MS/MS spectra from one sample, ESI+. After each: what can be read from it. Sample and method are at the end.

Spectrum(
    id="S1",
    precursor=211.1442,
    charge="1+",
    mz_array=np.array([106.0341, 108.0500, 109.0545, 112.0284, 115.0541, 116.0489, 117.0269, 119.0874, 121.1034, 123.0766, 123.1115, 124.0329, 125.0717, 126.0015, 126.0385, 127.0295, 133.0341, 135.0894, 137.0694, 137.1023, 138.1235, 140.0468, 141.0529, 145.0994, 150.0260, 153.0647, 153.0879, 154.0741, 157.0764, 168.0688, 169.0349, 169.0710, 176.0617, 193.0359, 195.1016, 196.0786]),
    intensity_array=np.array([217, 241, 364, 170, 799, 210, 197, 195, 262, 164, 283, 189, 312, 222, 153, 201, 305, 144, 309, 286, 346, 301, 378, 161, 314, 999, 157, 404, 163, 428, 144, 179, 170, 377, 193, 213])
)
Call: Best ion formula, uncertain: C11H19N2O2+. Some main peaks are unassigned, so the spectrum may be mixed. It comes off at 567 s.

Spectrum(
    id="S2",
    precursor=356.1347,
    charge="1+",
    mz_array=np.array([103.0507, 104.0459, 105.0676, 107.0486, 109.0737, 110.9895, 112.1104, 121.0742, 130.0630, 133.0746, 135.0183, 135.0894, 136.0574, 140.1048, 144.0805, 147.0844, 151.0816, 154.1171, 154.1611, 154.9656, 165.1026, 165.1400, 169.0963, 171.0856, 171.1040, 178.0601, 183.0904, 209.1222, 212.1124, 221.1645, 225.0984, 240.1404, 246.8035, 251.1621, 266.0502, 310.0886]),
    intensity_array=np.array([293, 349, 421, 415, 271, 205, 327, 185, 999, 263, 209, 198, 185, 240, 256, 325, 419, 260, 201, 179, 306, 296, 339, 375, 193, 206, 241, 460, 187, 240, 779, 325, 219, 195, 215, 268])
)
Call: Small ions: 171.0856 C6H11N4O2+, 144.0805 C10H10N+, 112.1104 C7H14N+. Formula: undetermined. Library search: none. It comes off at 548 s.

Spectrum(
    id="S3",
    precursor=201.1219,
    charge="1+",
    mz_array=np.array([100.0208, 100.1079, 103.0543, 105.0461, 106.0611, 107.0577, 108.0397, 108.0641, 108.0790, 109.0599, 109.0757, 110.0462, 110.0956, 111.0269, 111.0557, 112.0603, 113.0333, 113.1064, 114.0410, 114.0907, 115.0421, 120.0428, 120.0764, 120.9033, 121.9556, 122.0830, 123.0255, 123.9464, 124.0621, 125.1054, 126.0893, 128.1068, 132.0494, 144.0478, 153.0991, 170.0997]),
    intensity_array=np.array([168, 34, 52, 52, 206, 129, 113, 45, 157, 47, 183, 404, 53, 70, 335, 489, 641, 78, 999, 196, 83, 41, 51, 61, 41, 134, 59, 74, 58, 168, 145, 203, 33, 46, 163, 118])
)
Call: Best ion formula, uncertain: C9H17N2O3+. This spectrum alone may not be enough to confirm it. Estimated probability 0.60. It comes off at 189 s.
Assigned peaks: 103.0543 C8H7+ loss of CH10N2O3 | 108.0790 C7H10N+ loss of C2H7NO3 | 109.0599 C2H9N2O3+ loss of C7H8 | 109.0757 C6H9N2+ loss of C3H8O3 | 110.0956 C7H12N+ loss of C2H5NO3 | 111.0557 C5H7N2O+ loss of C4H10O2 | 113.0333 C4H5N2O2+ loss of C5H12O | 113.1064 C6H13N2+ loss of C3H4O3 | 114.0907 C6H12NO+ loss of C3H5NO2 | 120.0428 C7H6NO+ loss of C2H11NO2 | 128.1068 C7H14NO+ loss of C2H3NO2

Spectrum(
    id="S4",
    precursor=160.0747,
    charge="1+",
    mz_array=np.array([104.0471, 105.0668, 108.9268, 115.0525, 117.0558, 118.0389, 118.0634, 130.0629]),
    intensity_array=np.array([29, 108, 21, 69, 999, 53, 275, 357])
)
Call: Losses from the precursor: CH2O to 130.0629, C2H2O to 118.0634. Formula: undetermined. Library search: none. It comes off at 513 s.

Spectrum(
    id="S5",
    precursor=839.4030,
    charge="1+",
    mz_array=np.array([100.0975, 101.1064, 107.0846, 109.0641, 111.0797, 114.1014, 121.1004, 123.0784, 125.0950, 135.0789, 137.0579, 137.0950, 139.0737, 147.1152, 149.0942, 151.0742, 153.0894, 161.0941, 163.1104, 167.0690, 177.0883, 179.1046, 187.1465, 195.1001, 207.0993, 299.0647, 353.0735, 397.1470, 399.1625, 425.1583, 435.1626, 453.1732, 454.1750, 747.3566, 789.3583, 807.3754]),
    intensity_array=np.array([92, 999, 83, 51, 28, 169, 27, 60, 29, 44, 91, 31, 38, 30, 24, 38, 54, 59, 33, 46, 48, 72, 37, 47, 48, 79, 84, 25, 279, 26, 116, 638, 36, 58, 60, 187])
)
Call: Best ion formula, uncertain: C43H59N4O13+. Class: Naphthofurans. Estimated probability 0.66. It comes off at 749 s.
Possible structures for C43H58N4O13 [M+H]+ (probability): COC1C=COC2(C)Oc3c(C)c(O)c4c(O)c(c(C=[N+]([O-])N5CCN(C)CC5)c(O)c4c3C2=O)NC(=O)C(C)=CC=CC(C)C(O)C(C)C(O)C(C)C(OC(C)=O)C1C: 20% | COC1C=COC2(C)Oc3c(C)c(O)c4c(O)c(c(C=NN5CCN(C)CC5)c(O)c4c3C2=O)NC(=O)C(C)=CC=CC(C)C(O)C(C)(O)C(O)C(C)C(OC(C)=O)C1C: 5% | COC1C=COC2(C)Oc3c(C)c(O)c4c(O)c(c(C=NN5CCN(C)CC5)c(O)c4c3C2=O)NC(=O)C(C)=CC(C)=CC(C)C(O)C(O)C(O)C(C)C(OC(C)=O)C1C: 4% | COC1C=COC2(C)Oc3c(C)c(O)c4c(O)c(c(C=NN5CCN(C)CC5)c(O)c4c3C2=O)NC(=O)C(CO)=CC=CC(C)C(O)C(C)C(O)C(C)C(OC(C)=O)C1C: 4% | COC1C=COC2(C)Oc3c(C)c(O)c4c(O)c(c(C=NN5CCN(C)CC5)c(O)c4c3C2=O)NC(=O)C(C)=CC2OC2C(C)C(O)C(C)C(O)C(C)C(OC(C)=O)C1C: 3% | none of these: 64%
Assigned peaks: 101.1064 C5H13N2+ | 107.0846 C8H11+ | 109.0641 C7H9O+ | 114.1014 C5H12N3+ | 153.0894 C9H13O2+ | 167.0690 C9H11O3+ | 195.1001 C11H15O3+ | 299.0647 C15H11N2O5+ | 747.3566 C40H51N4O10+ loss of C3H8O3 | 807.3754 C42H55N4O12+ loss of CH4O

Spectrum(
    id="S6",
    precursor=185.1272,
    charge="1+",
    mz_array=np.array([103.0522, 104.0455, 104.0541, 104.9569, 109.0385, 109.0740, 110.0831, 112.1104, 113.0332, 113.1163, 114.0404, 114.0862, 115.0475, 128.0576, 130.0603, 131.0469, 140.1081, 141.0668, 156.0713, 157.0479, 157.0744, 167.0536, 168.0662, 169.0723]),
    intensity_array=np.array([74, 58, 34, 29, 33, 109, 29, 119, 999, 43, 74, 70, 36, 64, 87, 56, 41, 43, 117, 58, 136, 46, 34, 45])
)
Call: Small ions: 113.0332 C4H5N2O2+, 112.1104 C7H14N+. Formula: undetermined. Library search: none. It comes off at 342 s.

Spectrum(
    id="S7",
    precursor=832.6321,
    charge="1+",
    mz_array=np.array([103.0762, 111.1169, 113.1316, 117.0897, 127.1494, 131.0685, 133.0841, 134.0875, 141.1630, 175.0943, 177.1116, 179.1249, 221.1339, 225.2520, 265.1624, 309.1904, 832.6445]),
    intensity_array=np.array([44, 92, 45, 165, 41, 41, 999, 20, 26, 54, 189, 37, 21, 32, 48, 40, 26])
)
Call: Tentatively CCCCCCCCCCCCCCCCOCCOCCOCCOCCOCCOCCOCCOCCOCCOCCOCCOCCOCCO or a related isomer (C42H86O14, [M+NH4]+). Class: Organooxygen compounds. Estimated probability 0.54. It comes off at 1337 s.
Possible structures for C42H86O14 [M+NH4]+ (probability): CCCCCCCCCCCCCCCCOCCOCCOCCOCCOCCOCCOCCOCCOCCOCCOCCOCCOCCO: 54% | none of these: 46%
Assigned peaks: 103.0762 C5H11O2+ | 111.1169 C8H15+ | 113.1316 C8H17+ | 117.0897 C6H13O2+ | 131.0685 C6H11O3+ | 133.0841 C6H13O3+ | 175.0943 C8H15O4+ | 177.1116 C8H17O4+ | 265.1624 C12H25O6+ | 309.1904 C14H29O7+

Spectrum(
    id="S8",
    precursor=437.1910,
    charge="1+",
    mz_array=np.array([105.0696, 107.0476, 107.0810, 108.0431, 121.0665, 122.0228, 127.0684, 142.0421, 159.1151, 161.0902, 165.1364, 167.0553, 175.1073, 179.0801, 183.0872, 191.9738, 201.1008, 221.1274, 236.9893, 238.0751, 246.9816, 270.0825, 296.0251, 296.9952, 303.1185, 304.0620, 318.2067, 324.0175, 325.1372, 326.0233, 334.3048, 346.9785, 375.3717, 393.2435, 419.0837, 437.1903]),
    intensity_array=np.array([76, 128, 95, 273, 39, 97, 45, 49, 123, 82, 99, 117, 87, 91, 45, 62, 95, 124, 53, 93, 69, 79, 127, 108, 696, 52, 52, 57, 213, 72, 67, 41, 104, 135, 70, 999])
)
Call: Small ions: 161.0902 C6H13N2O3+, 105.0696 C8H9+. Formula: undetermined. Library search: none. It comes off at 844 s.

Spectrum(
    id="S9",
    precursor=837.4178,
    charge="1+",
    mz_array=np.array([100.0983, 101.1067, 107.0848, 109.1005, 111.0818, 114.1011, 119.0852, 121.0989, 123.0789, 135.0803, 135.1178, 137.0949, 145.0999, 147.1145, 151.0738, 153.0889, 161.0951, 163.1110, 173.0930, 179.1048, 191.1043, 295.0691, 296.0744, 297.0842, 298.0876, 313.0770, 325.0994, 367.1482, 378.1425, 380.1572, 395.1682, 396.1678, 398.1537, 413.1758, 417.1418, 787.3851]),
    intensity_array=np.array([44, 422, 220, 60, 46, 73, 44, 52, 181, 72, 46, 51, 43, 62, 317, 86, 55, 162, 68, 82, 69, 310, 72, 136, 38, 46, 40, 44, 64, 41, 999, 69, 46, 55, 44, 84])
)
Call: Small ions: 114.1011 C5H12N3+, 109.1005 C8H13+, 101.1067 C5H13N2+. Formula: undetermined. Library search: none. It comes off at 679 s.

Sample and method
Organism listed for the study: Environmental
Instrument: Agilent 6545 LC/Q-TOF
Medium: GAM medium
Project: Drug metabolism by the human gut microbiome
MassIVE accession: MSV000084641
